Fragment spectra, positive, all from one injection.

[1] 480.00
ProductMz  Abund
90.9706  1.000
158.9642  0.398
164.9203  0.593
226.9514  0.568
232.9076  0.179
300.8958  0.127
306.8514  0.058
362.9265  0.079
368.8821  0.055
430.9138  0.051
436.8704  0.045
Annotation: Likely inorganic or metal-containing ion. Eluted at 0.8 min.

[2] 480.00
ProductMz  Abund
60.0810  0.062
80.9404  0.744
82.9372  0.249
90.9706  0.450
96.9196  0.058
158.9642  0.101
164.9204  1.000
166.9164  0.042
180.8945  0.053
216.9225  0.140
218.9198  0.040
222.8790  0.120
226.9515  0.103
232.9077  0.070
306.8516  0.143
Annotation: Likely inorganic or metal-containing ion. Eluted at 0.8 min.

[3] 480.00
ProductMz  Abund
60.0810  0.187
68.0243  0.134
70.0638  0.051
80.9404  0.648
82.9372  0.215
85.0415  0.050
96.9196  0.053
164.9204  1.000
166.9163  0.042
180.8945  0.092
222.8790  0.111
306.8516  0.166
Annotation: Likely inorganic or metal-containing ion. Eluted at 0.8 min.

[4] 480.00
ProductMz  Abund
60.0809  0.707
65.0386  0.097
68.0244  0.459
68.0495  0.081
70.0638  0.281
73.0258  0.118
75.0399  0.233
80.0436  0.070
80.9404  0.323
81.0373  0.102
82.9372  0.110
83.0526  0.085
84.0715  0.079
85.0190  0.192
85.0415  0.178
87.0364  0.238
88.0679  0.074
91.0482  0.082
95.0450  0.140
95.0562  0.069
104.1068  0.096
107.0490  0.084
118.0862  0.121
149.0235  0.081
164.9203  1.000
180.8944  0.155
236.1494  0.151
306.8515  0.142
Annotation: Likely inorganic or metal-containing ion. This scan alone may not settle the call. Eluted at 0.8 min.

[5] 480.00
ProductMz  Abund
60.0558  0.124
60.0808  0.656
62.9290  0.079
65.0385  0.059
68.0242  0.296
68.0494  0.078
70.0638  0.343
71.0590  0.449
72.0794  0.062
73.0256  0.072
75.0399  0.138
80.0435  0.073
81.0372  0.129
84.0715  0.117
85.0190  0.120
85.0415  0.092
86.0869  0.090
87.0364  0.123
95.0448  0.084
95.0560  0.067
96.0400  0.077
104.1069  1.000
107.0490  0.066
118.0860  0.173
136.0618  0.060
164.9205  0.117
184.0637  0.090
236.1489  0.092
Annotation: Likely inorganic or metal-containing ion. This scan alone may not settle the call. Eluted at 0.8 min.

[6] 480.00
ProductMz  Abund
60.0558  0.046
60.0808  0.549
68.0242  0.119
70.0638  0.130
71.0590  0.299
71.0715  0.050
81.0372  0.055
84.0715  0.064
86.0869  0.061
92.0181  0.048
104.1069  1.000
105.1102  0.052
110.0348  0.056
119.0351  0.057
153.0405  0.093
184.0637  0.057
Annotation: Likely inorganic or metal-containing ion. This scan alone may not settle the call. Eluted at 0.8 min.

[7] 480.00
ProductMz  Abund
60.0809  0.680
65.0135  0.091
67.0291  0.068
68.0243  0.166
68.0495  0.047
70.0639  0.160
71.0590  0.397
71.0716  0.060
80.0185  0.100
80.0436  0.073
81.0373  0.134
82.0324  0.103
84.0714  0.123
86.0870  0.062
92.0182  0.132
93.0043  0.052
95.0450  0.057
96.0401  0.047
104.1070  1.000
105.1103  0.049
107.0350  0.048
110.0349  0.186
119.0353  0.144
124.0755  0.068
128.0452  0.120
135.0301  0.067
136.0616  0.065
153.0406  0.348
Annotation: Likely inorganic or metal-containing ion. This scan alone may not settle the call. Eluted at 0.8 min.

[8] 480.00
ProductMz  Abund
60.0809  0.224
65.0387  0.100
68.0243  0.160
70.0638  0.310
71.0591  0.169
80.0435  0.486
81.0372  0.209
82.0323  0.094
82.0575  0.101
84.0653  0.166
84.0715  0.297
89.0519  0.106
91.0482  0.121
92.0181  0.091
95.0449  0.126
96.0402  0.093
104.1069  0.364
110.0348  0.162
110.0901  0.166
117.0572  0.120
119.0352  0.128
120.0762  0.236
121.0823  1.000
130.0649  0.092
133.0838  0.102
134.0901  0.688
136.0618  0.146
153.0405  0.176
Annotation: Likely inorganic or metal-containing ion. This scan alone may not settle the call. Eluted at 0.8 min.

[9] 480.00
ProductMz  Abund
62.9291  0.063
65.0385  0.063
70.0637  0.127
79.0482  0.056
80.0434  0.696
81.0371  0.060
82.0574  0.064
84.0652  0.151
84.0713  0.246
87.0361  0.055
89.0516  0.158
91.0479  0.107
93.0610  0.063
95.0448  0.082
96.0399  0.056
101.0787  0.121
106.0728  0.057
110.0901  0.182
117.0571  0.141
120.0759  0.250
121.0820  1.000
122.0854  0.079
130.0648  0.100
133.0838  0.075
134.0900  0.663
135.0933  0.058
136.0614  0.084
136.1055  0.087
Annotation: Likely inorganic or metal-containing ion. This scan alone may not settle the call. Eluted at 0.8 min.

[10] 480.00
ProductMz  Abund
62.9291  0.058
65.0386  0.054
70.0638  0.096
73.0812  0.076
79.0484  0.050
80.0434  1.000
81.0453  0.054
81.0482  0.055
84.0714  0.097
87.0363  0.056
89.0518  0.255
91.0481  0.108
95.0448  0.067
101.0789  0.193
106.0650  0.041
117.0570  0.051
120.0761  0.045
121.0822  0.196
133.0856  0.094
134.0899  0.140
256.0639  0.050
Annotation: Likely inorganic or metal-containing ion. This scan alone may not settle the call. Eluted at 0.8 min.

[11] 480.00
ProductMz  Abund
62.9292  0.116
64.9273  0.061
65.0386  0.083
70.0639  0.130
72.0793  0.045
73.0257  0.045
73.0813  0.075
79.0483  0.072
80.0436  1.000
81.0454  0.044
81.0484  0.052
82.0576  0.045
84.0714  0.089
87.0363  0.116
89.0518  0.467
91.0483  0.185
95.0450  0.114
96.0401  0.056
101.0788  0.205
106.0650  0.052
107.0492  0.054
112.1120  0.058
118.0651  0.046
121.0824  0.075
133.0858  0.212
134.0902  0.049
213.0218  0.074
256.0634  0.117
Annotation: Likely inorganic or metal-containing ion. This scan alone may not settle the call. Eluted at 0.8 min.

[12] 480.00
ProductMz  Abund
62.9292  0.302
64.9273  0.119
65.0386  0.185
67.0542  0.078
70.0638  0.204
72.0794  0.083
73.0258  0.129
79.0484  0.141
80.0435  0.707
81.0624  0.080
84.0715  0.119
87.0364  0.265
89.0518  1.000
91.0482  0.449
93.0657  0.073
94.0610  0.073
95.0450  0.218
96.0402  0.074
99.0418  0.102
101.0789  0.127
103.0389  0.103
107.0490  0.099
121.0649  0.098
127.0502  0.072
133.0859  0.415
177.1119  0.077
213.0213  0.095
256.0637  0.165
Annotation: Likely inorganic or metal-containing ion. This scan alone may not settle the call. Eluted at 0.9 min.

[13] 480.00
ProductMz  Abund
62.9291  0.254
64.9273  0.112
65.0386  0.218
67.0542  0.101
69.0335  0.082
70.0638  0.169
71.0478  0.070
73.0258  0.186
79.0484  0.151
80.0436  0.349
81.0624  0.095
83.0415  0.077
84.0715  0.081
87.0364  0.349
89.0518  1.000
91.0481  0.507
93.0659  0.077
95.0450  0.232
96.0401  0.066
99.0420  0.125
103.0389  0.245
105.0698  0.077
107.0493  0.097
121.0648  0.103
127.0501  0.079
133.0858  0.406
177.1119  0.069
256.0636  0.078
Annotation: Likely inorganic or metal-containing ion. This scan alone may not settle the call. Eluted at 0.9 min.

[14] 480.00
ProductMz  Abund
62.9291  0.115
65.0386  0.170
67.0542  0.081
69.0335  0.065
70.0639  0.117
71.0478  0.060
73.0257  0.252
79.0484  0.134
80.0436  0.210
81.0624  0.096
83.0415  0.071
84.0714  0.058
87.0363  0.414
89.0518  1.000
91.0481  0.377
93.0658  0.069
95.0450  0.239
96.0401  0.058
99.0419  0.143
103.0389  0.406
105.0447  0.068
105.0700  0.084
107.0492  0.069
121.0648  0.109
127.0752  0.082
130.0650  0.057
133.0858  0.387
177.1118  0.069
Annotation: Likely inorganic or metal-containing ion. This scan alone may not settle the call. Eluted at 0.9 min.

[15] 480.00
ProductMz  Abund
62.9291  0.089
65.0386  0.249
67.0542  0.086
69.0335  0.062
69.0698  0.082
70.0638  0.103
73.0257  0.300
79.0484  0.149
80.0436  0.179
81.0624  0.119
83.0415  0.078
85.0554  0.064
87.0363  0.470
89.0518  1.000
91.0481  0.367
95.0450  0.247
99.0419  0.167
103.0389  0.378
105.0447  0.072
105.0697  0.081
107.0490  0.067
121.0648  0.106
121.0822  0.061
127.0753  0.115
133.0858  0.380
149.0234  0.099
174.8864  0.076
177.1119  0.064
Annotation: Likely inorganic or metal-containing ion. This scan alone may not settle the call. Eluted at 0.9 min.

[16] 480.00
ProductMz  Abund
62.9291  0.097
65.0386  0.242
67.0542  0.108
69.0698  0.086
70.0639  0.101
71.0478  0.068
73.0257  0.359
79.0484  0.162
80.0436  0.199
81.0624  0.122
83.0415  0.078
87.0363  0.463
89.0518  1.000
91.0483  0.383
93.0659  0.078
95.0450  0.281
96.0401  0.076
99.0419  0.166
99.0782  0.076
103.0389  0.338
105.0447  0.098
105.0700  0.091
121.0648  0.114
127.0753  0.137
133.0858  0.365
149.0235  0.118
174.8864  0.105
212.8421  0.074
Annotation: Likely inorganic or metal-containing ion. This scan alone may not settle the call. Eluted at 0.9 min.

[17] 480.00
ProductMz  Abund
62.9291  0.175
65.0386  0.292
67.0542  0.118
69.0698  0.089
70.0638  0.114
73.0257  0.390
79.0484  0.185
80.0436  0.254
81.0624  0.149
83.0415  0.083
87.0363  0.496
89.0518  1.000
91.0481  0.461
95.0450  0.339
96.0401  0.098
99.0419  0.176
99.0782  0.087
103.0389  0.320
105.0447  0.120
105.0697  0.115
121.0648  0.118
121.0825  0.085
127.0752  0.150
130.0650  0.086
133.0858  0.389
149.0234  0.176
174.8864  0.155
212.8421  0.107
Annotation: Likely inorganic or metal-containing ion. This scan alone may not settle the call. Eluted at 0.9 min.

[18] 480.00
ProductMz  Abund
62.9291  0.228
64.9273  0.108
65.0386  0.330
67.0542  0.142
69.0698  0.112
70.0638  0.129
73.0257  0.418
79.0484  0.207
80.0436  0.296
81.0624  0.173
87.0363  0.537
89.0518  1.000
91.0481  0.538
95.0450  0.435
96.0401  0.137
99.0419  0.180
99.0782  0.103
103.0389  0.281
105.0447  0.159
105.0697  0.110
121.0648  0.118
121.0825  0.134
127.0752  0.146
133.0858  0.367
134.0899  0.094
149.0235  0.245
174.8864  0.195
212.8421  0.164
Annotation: Likely inorganic or metal-containing ion. This scan alone may not settle the call. Eluted at 0.9 min.

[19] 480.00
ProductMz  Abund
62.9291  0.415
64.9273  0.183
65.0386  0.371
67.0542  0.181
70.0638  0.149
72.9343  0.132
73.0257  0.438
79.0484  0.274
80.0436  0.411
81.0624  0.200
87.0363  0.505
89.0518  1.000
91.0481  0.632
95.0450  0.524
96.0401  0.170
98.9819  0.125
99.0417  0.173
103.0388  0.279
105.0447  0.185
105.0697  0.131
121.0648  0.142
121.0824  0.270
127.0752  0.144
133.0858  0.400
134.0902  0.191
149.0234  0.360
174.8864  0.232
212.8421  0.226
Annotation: Likely inorganic or metal-containing ion. This scan alone may not settle the call. Eluted at 0.9 min.

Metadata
Organism listed for the study: Water
This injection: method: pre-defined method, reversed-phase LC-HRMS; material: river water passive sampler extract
